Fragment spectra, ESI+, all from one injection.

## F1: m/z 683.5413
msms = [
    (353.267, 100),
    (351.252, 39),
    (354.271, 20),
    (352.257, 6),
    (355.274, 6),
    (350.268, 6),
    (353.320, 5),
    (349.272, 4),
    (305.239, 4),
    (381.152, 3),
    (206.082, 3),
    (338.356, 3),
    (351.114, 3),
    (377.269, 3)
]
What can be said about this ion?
Best ion formula, uncertain: C38H76NaO8+. This scan alone may not settle the call. Estimated probability 0.80. It comes off at 513 s.

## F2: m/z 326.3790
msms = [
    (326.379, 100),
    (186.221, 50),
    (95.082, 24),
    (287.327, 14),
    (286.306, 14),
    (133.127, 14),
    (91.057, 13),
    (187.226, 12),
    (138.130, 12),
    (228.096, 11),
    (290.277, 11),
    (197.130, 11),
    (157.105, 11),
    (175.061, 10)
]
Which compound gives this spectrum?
Best ion formula, uncertain: C22H48N+. Some main peaks are unassigned, so the spectrum may be mixed. It comes off at 485 s.

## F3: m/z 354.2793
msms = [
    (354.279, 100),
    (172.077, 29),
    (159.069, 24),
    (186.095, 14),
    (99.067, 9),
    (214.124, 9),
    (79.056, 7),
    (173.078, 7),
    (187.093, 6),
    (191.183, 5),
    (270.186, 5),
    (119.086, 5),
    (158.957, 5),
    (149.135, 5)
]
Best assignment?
Best ion formula, uncertain: C24H36NO+. It comes off at 482 s.

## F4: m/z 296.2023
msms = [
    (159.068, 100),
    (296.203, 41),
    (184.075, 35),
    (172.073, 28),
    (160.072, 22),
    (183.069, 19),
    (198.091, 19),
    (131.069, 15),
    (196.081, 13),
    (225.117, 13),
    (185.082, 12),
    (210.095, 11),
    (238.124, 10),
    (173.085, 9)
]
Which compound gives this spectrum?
Candidate ion formulas, none certain: C20H26NO+, score 0.74. Top candidate: [M+H]+ of C20H25NO. Under C20H26NO+: main product ions: 238.124 C16H16NO+, 198.091 C13H12NO+, 184.075 C12H10NO+. It comes off at 383 s.

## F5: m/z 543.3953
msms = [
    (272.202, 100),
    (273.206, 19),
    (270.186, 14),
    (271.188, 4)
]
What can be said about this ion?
Best ion formula, uncertain: C36H51N2O2+. This scan alone may not settle the call. Estimated probability 0.81. It comes off at 375 s.
Peaks: m/z 272.202 C18H26NO+; m/z 270.186 C18H24NO+

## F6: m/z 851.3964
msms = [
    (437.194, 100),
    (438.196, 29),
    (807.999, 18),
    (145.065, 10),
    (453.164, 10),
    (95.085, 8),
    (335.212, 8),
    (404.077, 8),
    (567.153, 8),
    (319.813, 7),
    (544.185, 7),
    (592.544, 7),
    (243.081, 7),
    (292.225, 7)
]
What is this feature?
Best ion formula, uncertain: C48H60NaO12+. This scan alone may not settle the call. Estimated probability 0.77. It comes off at 372 s.
Peaks: m/z 567.153 C29H27O12+; m/z 243.081 C18H11O+; m/z 145.065 C10H9O+; m/z 95.085 C7H11+

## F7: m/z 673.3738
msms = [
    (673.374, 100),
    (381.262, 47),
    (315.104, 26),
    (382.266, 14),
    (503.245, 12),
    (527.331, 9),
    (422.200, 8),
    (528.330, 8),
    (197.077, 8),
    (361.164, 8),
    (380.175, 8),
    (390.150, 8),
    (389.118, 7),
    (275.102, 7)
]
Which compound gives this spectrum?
Best ion formula, uncertain: C32H58NaO13+. This scan alone may not settle the call. Estimated probability 0.84. It comes off at 417 s.
Candidates for C32H58O13 [M+Na]+, with the chance of each: Rha-Rha-C10-C10, CCCCCCCC(CC(=O)O)OC(=O)CC(CCCCCCC)OC1OC(C)C(O)C(O)C1OC1OC(C)C(O)C(O)C1O 28%; CCCCCC(C)C(CC(=O)O)OC(=O)CC(OC1OC(C)C(O)C(O)C1OC1OC(C)C(O)C(O)C1O)C(C)CCCCC 9%; CCCCCCCC(CC(=O)O)OC(=O)CC(CCCCCCC)OC1OC(C)C(O)C(OC2OC(C)C(O)C(O)C2O)C1O 7%; none of these 56%
Peaks: m/z 673.374 C32H58NaO13+ precursor; m/z 528.330 C28H48O9+•; m/z 197.077 C8H14NaO4+

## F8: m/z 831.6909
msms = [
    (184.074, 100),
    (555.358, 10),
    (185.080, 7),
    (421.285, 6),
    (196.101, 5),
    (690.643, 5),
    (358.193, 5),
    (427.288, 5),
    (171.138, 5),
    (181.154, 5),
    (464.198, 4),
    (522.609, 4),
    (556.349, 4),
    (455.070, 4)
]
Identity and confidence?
Best ion formula, uncertain: C47H96N2O7P+. This scan alone may not settle the call. Estimated probability 0.63. It comes off at 495 s.
Peaks: m/z 171.138 C10H19O2+

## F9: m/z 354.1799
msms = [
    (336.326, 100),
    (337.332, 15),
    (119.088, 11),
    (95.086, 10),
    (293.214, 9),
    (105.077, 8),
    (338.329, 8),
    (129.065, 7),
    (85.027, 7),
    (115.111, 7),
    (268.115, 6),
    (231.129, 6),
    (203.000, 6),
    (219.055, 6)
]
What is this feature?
By mass alone: 95.086 C7H11+. It comes off at 422 s.

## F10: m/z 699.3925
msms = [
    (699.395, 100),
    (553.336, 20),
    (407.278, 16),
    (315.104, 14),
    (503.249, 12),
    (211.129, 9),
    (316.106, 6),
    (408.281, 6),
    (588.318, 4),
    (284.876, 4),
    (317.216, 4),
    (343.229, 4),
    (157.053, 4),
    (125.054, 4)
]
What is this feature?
Ion C34H60NaO13+, likely [M+Na]+ of C34H60O13; structure open. Class: Fatty Acyls. This scan alone may not settle the call. Estimated probability 0.91. It comes off at 441 s.
Candidates for C34H60O13 [M+Na]+, with the chance of each: CCCCCCCC=CC(CC(=O)O)OC(=O)CC(CCCCCCC)OC1OC(C)C(O)C(O)C1OC1OC(C)C(O)C(O)C1O (in silico) 11%; none of these 89%
Peaks: m/z 699.395 C34H60NaO13+ precursor; m/z 588.318 C29H48O12+•; m/z 315.104 C12H20NaO8+; m/z 211.129 C10H20NaO3+

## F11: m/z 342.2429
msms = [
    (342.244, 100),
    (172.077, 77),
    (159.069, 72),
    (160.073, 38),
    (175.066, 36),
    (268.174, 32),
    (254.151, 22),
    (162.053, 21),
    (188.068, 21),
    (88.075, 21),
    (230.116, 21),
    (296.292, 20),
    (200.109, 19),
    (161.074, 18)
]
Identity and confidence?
Ion formula C22H32NO2+; adduct and structure open. Some main peaks are unassigned, so the spectrum may be mixed. It comes off at 437 s.

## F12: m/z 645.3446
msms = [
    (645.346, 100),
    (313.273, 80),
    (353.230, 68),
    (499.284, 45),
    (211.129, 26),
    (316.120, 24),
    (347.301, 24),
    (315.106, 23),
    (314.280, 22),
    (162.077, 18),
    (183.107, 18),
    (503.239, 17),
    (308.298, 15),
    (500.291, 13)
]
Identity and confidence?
Best ion formula, uncertain: C30H54NaO13+. This scan alone may not settle the call. Estimated probability 0.76. It comes off at 382 s.
Candidates for C30H54O13 [M+Na]+, with the chance of each: CCCCCCC(CC(=O)O)OC(=O)CC(CCCCCC)OC1OC(C)C(O)C(O)C1OC1OC(C)C(O)C(O)C1O 7%; CCCCCCCC(CC(=O)O)OC(=O)CC(CCCCC)OC1OC(C)C(O)C(O)C1OC1OC(C)C(O)C(O)C1O 6%; none of these 87%
Peaks: m/z 645.346 C30H54NaO13+ precursor; m/z 499.284 C24H44NaO9+; m/z 313.273 C19H37O3+; m/z 211.129 C10H20NaO3+

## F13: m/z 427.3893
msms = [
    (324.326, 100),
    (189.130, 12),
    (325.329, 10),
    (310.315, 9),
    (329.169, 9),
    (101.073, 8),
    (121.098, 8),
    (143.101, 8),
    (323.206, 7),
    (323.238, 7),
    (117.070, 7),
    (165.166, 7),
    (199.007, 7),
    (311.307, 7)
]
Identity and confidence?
Ion C25H51N2O3+, likely [M+H]+ of C25H50N2O3; structure open. Estimated probability 0.85. It comes off at 442 s.
Candidates for C25H50N2O3 [M+H]+, with the chance of each: carboxymethyl-dimethyl-[3-(octadecanoylamino)propyl]azanium, CCCCCCCCCCCCCCCCCC(=O)NCCC[N+](C)(C)CC(=O)[O-] 45%; CC(C)CCCCCCCCCCCCCCC(=O)NCCC[N+](C)(C)CC(=O)[O-] 10%; none of these 45%
Peaks: m/z 324.326 C21H42NO+; m/z 311.307 C19H39N2O+; m/z 117.070 C9H9+

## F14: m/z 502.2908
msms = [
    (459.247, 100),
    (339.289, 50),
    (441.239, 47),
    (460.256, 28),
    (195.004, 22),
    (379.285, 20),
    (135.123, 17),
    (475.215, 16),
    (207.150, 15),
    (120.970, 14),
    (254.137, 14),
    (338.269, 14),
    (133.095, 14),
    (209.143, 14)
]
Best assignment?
Ion C23H46NNaO7P+, likely [M+Na]+ of C23H46NO7P; structure open. Class: Glycerophospholipids. Estimated probability 0.95. It comes off at 416 s.
Peaks: m/z 459.247 C21H41NaO7P+; m/z 441.239 C21H39NaO6P+; m/z 338.269 C20H36NO3+

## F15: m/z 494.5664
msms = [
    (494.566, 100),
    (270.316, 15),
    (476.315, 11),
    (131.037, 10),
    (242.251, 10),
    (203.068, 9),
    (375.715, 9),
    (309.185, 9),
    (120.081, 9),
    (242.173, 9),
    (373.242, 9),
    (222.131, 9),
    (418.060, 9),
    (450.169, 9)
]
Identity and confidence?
Best ion formula, uncertain: C34H72N+. It comes off at 475 s.

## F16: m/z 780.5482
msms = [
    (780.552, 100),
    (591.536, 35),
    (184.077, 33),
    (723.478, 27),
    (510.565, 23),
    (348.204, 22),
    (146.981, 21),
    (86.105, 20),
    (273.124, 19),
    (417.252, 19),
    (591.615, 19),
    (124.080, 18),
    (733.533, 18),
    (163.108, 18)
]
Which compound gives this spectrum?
Best ion formula, uncertain: C44H79NO8P+. This scan alone may not settle the call. It comes off at 529 s.

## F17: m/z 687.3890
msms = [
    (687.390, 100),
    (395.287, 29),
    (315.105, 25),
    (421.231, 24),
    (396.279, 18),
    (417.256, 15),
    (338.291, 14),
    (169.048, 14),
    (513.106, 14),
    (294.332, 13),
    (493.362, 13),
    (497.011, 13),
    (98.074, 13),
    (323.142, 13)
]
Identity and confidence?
Best ion formula, uncertain: C33H60NaO13+. This scan alone may not settle the call. It comes off at 438 s.

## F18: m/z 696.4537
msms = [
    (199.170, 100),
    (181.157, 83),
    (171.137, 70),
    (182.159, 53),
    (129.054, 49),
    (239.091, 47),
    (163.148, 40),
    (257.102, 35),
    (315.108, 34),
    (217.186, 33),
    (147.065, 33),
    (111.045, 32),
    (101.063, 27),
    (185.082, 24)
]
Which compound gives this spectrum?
Ion C34H66NO13+, likely [M+NH4]+ of C34H62O13; structure open. Estimated probability 0.74. It comes off at 458 s.
Candidates for C34H62O13 [M+NH4]+, with the chance of each: CCCCCCCCCC(CC(=O)O)OC(=O)CC(CCCCCCC)OC1OC(C)C(O)C(O)C1(O)C1OC(C)C(O)C(O)C1O 13%; CCCCCCCCCC(CC(=O)O)OC(=O)CC(CCCCCCC)OC1OC(C)C(O)C(O)C1OC1OC(C)C(O)C(O)C1O 8%; CCCCOC(=O)CCCCCCCC=CCCCCCCC(C)OC1OC(CO)C(O)C(O)C1OC1OC(CO)C(O)C(O)C1O 6%; CCCCCCCCCC(CC(=O)O)OC(=O)CC(CCCCCCC)OC1OC(C)C(O)C(OC2OC(C)C(O)C(O)C2O)C1O 6%; CCCCCCCCCC(CC(=O)OC(CCCCCCC)CC(=O)O)OC1OC(C)C(O)C(O)C1OC1OC(C)C(O)C(O)C1O 5%; none of these 62%
Peaks: m/z 315.108 C14H19O8+; m/z 257.102 C12H17O6+; m/z 239.091 C12H15O5+; m/z 199.170 C12H23O2+; m/z 185.082 C9H13O4+; m/z 181.157 C12H21O+; m/z 171.137 C10H19O2+; m/z 163.148 C12H19+; m/z 147.065 C6H11O4+; m/z 129.054 C6H9O3+; m/z 111.045 C6H7O2+

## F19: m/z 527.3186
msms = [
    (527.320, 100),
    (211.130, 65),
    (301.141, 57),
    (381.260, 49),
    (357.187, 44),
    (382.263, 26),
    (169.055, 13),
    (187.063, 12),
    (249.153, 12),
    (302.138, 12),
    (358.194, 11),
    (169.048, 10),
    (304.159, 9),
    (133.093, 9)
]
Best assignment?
Ion formula C26H48NaO9+; adduct and structure open. This scan alone may not settle the call. It comes off at 449 s.

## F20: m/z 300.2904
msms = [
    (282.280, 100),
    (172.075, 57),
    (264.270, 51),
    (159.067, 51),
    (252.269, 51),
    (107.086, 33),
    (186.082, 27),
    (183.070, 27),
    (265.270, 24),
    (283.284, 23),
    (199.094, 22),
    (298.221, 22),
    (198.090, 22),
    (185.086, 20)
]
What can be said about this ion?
Ion formula C18H38NO2+; adduct and structure open. It comes off at 389 s.

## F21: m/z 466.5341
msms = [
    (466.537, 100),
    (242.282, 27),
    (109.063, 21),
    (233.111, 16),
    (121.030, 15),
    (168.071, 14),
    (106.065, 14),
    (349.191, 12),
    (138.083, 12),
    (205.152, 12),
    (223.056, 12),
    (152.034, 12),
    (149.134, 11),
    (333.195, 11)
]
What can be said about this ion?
Best ion formula, uncertain: C32H68N+. Some main peaks are unassigned, so the spectrum may be mixed. It comes off at 525 s.

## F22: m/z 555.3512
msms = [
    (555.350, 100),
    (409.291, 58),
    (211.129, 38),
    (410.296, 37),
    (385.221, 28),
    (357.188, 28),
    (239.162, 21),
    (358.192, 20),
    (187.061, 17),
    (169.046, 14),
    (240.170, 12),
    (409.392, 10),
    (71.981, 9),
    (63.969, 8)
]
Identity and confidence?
Best ion formula, uncertain: C28H52NaO9+. Estimated probability 0.54. It comes off at 494 s.
Candidates for C28H52O9 [M+Na]+, with the chance of each: CCCCCCCCCC(CC(=O)O)OC(=O)CC(CCCCCCC)OC1OC(C)C(O)C(O)C1O 13%; CCCCCCCCCCCC(CC(=O)OC(CCCCC)CC(=O)O)OC1OC(C)C(O)C(O)C1O 3%; none of these 84%
Peaks: m/z 555.350 C28H52NaO9+ precursor; m/z 409.291 C22H42NaO5+; m/z 211.129 C10H20NaO3+; m/z 169.046 C6H10NaO4+

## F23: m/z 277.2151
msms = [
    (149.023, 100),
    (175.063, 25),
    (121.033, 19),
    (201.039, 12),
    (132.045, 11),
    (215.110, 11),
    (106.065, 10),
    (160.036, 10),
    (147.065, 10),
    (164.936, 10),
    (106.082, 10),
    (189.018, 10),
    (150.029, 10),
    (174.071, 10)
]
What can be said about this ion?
No confident match or formula. It comes off at 467 s.

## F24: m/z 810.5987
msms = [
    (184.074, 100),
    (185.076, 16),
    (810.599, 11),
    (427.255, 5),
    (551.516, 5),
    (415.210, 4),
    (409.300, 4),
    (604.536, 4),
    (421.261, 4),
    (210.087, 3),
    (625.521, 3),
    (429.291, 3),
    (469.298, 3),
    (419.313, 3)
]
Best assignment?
Ion C46H85NO8P+, likely [M+H]+ of C46H84NO8P; structure open. Estimated probability 0.95. It comes off at 523 s.
Peaks: m/z 810.599 C46H85NO8P+ precursor; m/z 551.516 C39H67O+

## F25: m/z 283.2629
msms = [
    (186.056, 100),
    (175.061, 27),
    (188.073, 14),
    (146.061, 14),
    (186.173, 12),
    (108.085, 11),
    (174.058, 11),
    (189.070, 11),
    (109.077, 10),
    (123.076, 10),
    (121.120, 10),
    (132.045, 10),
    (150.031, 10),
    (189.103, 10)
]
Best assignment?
Best ion formula, uncertain: C18H35O2+. Some main peaks are unassigned, so the spectrum may be mixed. It comes off at 456 s.

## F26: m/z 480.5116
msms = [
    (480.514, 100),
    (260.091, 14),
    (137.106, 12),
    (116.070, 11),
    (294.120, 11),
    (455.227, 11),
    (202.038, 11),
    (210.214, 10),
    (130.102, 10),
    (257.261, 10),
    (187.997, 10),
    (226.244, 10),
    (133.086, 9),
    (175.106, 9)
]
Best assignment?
Best ion formula, uncertain: C32H66NO+. This scan alone may not settle the call. It comes off at 493 s.

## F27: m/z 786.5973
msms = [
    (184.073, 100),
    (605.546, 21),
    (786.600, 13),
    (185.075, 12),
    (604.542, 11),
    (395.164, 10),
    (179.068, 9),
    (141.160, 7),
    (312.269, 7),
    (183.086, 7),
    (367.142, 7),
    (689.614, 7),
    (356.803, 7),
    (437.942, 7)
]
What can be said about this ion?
Best ion formula, uncertain: C44H85NO8P+. Estimated probability 0.90. It comes off at 476 s.
Peaks: m/z 786.600 C44H85NO8P+ precursor; m/z 312.269 C22H34N+; m/z 184.073 C5H15NO4P+

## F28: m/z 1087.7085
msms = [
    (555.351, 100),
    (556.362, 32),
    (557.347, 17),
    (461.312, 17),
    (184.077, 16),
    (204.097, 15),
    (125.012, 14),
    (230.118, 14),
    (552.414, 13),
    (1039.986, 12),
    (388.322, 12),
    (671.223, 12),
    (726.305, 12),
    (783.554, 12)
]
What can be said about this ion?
Best ion formula, uncertain: C56H104NaO18+. This ion alone may not settle the call. Some main peaks are unassigned, so the spectrum may be mixed. It comes off at 498 s.

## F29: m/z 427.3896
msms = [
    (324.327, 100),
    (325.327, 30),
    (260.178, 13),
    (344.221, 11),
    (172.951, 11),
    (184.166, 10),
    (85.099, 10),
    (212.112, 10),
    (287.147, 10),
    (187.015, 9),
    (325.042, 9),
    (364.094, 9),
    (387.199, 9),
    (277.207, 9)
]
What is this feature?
Best ion formula, uncertain: C25H51N2O3+. Estimated probability 0.59. It comes off at 411 s.
Candidates for C25H50N2O3 [M+H]+, with the chance of each: carboxymethyl-dimethyl-[3-(octadecanoylamino)propyl]azanium, CCCCCCCCCCCCCCCCCC(=O)NCCC[N+](C)(C)CC(=O)[O-] 20%; CC(C)CCCCCCCCCCCCCCC(=O)NCCC[N+](C)(C)CC(=O)[O-] 3%; none of these 77%
Peaks: m/z 324.327 C21H42NO+

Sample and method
Organism: Pseudomonas aeruginosa
MS platform: maXis
Study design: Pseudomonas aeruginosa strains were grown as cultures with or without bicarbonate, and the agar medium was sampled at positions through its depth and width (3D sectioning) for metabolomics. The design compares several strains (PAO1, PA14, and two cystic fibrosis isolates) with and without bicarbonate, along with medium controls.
Run details: strain: PACF08; treatment: no bicarbonate (control)
Dataset: Bicarbonate and Pseudomonas 3D
